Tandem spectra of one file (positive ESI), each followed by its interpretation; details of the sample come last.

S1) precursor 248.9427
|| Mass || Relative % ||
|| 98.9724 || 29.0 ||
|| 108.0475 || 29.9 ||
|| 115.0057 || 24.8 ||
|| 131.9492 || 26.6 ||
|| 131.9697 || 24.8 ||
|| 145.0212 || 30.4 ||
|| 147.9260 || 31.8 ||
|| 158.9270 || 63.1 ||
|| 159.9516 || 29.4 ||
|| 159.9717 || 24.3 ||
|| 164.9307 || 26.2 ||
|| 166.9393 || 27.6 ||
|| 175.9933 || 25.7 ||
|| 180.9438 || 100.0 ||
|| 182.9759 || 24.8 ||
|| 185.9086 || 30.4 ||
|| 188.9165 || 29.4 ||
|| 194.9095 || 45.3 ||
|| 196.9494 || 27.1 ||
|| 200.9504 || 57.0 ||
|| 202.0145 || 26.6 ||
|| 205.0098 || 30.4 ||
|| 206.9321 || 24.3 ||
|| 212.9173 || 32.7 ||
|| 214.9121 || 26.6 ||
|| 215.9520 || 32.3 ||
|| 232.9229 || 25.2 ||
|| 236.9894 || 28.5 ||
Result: Likely inorganic or metal-containing ion. Confidence 0.65. Eluted at 1.2 min.

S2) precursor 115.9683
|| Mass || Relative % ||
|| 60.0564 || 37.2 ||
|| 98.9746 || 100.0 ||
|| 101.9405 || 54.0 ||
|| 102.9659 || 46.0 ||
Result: Likely inorganic or metal-containing ion. Confidence 0.65. Eluted at 1.2 min.

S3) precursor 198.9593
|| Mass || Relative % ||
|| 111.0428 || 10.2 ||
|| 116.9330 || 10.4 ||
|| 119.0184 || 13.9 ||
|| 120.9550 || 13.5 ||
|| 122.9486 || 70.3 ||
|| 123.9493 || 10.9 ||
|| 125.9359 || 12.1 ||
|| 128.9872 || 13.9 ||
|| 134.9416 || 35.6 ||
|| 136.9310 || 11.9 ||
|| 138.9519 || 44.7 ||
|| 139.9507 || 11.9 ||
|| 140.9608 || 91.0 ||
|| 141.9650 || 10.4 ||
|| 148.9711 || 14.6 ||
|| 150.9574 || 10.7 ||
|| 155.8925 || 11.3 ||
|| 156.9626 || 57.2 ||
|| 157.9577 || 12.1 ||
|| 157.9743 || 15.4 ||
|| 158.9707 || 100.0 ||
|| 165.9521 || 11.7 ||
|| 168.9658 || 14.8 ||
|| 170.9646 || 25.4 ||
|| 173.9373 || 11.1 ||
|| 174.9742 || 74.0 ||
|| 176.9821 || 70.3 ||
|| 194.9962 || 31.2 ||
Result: Likely inorganic or metal-containing ion. Confidence 0.80. Eluted at 1.1 min.

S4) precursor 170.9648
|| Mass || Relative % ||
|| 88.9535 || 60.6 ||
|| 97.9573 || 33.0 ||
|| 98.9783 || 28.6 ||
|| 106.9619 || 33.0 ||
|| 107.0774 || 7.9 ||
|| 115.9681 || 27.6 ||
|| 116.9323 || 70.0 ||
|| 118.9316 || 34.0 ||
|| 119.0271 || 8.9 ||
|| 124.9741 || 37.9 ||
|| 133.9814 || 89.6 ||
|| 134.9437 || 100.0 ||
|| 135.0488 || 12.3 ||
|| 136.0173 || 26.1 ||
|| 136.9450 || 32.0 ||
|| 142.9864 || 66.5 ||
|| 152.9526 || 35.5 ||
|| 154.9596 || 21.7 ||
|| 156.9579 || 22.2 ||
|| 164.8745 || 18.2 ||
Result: Likely inorganic or metal-containing ion. Confidence 0.65. Eluted at 1.1 min.

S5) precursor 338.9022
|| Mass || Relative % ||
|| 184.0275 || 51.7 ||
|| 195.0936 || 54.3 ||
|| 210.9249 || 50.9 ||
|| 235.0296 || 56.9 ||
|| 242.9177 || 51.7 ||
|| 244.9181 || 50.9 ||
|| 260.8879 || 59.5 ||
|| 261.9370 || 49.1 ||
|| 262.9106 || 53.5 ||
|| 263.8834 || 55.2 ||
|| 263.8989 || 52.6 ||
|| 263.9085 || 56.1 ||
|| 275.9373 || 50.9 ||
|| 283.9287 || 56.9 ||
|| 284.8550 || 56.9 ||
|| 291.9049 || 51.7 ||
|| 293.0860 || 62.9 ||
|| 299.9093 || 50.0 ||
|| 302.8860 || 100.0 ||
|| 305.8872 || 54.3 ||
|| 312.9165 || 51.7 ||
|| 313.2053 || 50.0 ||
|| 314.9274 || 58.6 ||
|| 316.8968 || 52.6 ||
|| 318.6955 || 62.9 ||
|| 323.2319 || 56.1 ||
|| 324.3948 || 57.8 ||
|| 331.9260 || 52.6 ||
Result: Likely inorganic or metal-containing ion. Confidence 0.65. Eluted at 1.4 min.

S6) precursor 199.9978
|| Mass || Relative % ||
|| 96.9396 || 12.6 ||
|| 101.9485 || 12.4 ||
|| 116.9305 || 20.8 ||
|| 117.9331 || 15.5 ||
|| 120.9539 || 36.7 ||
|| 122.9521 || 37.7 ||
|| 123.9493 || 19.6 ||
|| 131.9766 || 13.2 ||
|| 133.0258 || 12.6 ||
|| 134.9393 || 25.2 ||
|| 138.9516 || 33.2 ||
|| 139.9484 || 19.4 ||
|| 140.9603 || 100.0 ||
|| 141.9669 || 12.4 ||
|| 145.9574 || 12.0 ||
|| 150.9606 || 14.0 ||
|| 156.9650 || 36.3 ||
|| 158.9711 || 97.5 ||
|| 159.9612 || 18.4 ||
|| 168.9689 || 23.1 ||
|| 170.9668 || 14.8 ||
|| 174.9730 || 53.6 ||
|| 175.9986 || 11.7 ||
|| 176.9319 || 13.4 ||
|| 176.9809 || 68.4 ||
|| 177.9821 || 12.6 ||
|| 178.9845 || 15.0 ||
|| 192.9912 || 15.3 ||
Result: Likely inorganic or metal-containing ion. Confidence 0.80. Eluted at 1.2 min.

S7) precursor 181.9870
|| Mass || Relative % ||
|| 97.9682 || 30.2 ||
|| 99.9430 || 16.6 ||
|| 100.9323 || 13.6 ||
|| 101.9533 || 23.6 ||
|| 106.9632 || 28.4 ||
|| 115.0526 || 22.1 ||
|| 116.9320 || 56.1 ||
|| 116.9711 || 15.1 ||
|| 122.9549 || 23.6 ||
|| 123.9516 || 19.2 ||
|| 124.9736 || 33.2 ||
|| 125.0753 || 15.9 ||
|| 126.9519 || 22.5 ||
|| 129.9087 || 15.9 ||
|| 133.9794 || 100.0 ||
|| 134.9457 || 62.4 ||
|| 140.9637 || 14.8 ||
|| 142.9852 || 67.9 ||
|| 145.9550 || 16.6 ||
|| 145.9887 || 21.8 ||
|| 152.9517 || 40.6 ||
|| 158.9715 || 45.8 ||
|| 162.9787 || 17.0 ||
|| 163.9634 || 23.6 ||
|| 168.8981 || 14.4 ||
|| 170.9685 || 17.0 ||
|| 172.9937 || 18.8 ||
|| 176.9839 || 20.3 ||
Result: Likely inorganic or metal-containing ion. Confidence 0.65. Eluted at 1.2 min.

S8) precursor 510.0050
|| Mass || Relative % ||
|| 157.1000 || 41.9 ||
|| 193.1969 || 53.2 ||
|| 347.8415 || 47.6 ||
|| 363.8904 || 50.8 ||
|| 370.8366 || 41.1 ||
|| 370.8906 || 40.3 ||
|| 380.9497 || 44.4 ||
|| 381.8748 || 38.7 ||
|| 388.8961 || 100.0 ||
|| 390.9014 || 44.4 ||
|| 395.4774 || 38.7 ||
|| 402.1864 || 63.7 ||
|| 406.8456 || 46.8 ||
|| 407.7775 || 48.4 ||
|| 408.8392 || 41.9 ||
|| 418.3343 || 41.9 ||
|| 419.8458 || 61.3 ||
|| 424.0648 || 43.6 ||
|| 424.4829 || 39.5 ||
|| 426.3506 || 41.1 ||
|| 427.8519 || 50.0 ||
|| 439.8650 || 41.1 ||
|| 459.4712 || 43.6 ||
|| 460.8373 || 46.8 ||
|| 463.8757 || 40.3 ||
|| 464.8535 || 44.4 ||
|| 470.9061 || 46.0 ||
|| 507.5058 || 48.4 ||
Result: Likely inorganic or metal-containing ion. Confidence 0.65. Eluted at 1.4 min.

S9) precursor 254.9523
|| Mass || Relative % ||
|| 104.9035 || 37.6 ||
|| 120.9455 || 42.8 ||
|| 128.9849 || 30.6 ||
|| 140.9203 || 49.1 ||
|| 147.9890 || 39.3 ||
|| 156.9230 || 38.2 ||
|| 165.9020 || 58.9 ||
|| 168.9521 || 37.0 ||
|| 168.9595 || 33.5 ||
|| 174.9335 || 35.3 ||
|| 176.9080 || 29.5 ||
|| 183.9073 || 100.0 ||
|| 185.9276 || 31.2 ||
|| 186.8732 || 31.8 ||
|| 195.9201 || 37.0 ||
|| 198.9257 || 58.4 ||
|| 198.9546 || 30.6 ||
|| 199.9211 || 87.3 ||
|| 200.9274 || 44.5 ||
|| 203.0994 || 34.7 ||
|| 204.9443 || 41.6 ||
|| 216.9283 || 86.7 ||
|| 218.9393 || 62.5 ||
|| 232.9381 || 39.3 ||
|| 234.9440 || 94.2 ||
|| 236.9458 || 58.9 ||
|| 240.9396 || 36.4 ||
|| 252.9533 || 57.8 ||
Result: Likely inorganic or metal-containing ion. Confidence 0.65. Eluted at 1.3 min.

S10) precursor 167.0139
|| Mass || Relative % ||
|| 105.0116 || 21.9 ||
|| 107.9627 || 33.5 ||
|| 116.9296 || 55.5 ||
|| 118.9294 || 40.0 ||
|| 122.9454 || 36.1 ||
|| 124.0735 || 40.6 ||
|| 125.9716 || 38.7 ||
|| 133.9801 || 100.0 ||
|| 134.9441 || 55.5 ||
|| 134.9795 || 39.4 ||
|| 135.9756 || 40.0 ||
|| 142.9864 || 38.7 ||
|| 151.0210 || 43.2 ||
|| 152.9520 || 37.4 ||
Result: Likely inorganic or metal-containing ion. Confidence 0.65. Eluted at 1.3 min.

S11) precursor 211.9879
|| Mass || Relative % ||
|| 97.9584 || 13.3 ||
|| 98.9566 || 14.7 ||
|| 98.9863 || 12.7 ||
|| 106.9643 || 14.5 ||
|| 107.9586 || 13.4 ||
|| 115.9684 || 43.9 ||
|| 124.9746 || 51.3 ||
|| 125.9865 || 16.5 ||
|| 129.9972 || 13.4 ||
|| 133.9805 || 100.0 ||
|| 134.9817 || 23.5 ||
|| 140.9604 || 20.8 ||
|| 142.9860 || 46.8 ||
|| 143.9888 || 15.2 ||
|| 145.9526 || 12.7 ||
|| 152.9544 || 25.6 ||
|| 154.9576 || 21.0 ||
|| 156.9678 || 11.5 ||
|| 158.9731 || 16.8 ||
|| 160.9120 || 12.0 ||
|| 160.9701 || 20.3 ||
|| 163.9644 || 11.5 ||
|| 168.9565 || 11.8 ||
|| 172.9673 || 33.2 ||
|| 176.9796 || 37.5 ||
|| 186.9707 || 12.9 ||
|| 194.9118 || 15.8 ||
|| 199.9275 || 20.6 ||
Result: Likely inorganic or metal-containing ion. Confidence 0.65. Eluted at 1.5 min.

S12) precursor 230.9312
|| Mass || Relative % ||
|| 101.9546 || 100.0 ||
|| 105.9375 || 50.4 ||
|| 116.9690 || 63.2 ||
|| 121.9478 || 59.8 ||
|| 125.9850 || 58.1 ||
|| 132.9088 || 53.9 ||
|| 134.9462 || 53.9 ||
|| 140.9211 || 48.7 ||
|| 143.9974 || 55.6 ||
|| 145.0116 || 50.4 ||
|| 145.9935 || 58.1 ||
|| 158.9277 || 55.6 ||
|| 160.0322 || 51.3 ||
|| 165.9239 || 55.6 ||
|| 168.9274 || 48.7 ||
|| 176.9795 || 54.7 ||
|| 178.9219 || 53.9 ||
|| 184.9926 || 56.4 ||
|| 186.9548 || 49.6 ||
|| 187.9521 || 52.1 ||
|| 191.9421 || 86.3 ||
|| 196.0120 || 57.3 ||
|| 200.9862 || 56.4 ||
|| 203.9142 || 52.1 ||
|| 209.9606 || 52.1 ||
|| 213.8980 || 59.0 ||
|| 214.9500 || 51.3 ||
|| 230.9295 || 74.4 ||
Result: Likely inorganic or metal-containing ion. Confidence 0.65. Eluted at 1.4 min.

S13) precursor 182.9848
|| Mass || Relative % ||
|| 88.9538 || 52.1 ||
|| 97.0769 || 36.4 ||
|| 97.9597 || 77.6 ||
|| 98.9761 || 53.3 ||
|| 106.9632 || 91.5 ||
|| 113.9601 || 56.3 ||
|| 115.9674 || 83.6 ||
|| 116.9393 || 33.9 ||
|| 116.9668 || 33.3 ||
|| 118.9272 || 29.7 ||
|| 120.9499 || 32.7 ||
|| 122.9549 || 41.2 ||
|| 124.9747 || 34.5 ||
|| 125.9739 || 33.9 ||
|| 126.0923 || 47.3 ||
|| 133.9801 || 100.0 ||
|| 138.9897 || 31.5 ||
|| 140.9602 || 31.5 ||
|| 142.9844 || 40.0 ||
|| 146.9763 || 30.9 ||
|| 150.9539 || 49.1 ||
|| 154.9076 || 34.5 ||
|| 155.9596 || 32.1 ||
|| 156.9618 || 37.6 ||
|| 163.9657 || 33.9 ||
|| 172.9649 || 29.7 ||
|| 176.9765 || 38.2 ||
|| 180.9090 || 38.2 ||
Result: Likely inorganic or metal-containing ion. Confidence 0.65. Eluted at 1.3 min.

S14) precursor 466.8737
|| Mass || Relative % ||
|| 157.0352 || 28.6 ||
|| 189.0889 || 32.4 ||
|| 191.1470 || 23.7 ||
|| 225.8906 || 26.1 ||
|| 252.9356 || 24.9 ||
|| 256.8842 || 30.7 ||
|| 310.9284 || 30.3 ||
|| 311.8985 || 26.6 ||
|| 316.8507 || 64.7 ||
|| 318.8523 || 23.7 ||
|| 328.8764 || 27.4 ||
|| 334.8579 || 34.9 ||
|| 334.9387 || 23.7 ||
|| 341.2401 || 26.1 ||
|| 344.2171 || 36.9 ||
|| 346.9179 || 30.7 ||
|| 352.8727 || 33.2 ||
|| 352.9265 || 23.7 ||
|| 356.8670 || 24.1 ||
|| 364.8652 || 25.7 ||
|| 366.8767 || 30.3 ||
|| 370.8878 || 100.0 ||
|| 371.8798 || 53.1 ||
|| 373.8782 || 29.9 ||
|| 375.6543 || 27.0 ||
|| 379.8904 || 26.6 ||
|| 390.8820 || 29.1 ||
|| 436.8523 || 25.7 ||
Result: Likely inorganic or metal-containing ion. Confidence 0.65. Eluted at 1.3 min.

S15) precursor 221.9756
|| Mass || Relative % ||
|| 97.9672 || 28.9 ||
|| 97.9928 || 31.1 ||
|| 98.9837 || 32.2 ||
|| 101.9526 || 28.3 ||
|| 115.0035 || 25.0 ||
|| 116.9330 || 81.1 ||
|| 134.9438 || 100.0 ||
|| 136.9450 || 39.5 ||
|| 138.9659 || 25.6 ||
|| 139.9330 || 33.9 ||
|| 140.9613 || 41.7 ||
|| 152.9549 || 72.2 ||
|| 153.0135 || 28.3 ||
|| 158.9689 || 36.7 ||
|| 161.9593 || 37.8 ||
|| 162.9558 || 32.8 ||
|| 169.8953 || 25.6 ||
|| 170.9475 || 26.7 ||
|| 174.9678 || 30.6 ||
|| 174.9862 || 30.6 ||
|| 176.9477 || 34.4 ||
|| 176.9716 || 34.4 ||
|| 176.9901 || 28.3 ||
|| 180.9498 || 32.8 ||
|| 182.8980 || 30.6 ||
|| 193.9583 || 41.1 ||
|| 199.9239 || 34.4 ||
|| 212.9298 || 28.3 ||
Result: Likely inorganic or metal-containing ion. Confidence 0.65. Eluted at 1.4 min.

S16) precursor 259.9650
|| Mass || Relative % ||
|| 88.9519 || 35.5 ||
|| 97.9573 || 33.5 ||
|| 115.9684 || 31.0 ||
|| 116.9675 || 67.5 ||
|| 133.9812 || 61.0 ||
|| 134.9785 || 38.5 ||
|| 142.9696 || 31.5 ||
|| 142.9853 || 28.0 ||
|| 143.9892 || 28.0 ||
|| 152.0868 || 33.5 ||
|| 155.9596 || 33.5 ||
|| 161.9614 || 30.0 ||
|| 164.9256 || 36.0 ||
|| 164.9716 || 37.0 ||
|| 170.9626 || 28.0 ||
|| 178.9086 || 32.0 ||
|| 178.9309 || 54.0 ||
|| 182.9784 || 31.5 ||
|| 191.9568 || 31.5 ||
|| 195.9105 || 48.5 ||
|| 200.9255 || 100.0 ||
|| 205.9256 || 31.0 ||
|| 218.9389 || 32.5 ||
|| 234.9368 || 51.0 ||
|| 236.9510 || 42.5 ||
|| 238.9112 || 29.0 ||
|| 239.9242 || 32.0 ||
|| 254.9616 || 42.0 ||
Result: Likely inorganic or metal-containing ion. Confidence 0.65. Eluted at 1.4 min.

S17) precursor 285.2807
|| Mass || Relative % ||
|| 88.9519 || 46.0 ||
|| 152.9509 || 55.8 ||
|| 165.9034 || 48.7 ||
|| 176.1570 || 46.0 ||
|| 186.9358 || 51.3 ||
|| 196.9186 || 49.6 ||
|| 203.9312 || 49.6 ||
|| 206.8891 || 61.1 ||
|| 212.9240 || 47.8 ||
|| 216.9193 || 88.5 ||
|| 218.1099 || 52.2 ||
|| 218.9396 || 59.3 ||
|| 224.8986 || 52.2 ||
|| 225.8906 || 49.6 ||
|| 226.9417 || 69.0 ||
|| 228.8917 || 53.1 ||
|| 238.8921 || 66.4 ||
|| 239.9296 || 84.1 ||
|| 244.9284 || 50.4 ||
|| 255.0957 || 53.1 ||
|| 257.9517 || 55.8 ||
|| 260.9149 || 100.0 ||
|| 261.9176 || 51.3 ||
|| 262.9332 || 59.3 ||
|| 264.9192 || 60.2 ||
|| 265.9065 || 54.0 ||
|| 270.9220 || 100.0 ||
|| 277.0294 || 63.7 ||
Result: Best ion formula, uncertain: C18H37O2+. Much of the strong signal is not assigned to this ion. Eluted at 1.5 min.

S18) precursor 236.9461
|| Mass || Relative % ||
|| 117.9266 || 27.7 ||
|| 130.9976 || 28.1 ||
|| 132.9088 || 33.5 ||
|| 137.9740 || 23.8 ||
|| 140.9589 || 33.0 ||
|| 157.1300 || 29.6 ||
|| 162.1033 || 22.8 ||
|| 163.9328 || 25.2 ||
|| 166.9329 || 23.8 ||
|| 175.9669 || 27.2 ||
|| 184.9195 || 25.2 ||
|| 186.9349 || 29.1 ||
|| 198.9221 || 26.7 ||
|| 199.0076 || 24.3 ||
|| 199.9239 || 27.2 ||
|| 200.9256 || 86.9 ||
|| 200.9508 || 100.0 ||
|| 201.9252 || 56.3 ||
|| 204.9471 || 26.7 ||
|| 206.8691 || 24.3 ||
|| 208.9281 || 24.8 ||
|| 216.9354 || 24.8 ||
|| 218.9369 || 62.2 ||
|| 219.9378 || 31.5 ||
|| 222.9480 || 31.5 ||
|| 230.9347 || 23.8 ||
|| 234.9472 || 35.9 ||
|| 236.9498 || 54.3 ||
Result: Likely inorganic or metal-containing ion. Confidence 0.65. Eluted at 1.3 min.

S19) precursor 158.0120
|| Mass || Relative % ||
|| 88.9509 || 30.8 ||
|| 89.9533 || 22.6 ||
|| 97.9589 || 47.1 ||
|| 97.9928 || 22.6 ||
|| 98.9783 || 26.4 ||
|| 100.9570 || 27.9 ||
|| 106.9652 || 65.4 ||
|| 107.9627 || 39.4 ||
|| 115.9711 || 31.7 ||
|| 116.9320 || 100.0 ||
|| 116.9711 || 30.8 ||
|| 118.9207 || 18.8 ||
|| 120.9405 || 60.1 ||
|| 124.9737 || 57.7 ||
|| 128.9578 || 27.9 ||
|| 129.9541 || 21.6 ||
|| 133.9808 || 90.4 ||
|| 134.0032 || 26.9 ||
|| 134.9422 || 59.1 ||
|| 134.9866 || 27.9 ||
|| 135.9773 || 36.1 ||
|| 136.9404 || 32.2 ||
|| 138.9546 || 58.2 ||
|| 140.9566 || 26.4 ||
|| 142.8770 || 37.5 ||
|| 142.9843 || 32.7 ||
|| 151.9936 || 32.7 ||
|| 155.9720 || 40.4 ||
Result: Likely inorganic or metal-containing ion. Confidence 0.65. Eluted at 1.3 min.

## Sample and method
Source: Homo sapiens
Mass spectrometer: maXis
Preparation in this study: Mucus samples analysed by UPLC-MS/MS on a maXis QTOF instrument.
Study design: Mucus samples from cystic fibrosis patients (paired lung and sinus), non-CF sinusitis patients and healthy controls were profiled by LC-MS/MS. The design allows comparing sample site (lung vs sinus) within patients.
Sample: material: sinus mucus
Data set: CF sinusitis samples
Tags: cystic fibrosis, sinusitis, sputum
